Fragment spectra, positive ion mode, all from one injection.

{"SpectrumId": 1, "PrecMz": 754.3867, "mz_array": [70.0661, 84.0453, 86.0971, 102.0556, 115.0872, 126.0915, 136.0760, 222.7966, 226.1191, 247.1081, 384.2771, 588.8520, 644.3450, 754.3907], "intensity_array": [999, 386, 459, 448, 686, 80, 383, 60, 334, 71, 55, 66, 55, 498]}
By mass alone: 136.0760 C8H10NO+, 126.0915 C7H12NO+, 115.0872 C5H11N2O+, 102.0556 C4H8NO2+, 86.0971 C5H12N+. Commonly read as 136.0760 (tyrosine immonium), 86.0971 (leucine or isoleucine immonium), though other structures fit. Formula: undetermined. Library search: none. tR 955 s.

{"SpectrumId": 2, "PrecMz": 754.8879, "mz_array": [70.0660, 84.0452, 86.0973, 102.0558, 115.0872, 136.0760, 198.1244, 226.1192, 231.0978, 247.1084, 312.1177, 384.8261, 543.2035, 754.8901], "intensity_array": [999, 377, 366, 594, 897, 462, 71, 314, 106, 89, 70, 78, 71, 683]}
By mass alone: 136.0760 C8H10NO+, 115.0872 C5H11N2O+, 102.0558 C4H8NO2+, 86.0973 C5H12N+, 84.0452 C4H6NO+. Commonly read as 136.0760 (tyrosine immonium), 86.0973 (leucine or isoleucine immonium), 84.0452 (glutamate or glutamine fragment), though other structures fit. Formula: undetermined. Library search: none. tR 956 s.

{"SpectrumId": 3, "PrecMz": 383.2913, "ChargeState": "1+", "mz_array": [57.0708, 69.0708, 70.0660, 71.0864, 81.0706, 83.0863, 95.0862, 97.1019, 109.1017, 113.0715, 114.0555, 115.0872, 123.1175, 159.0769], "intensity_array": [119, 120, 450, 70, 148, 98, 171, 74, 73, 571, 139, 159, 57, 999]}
Tentatively the lipid FA 16:1 amide of glutamine (C21H38N2O4, [M+H]+). This scan alone may not settle the call. tR 958 s.
Peak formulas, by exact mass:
  159.0769 C6H11N2O3+
  123.1175 C9H15+
  115.0872 C5H11N2O+
  114.0555 C5H8NO2+
  113.0715 C5H9N2O+
  109.1017 C8H13+
  97.1019 C7H13+
  95.0862 C7H11+
  83.0863 C6H11+
  81.0706 C6H9+
  71.0864 C5H11+
  70.0660 C4H8N+
  69.0708 C5H9+
  57.0708 C4H9+

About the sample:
Sample origin: Bacillus amyloliquefaciens
Instrument: Q Exactive
Preparation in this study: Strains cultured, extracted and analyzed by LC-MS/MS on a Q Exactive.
Strain: GZYCT-4
Data set: Tiny Earth JGI strains Batch 1
Keywords: Tiny Earth, JGI, Antibiotic Discovery
MassIVE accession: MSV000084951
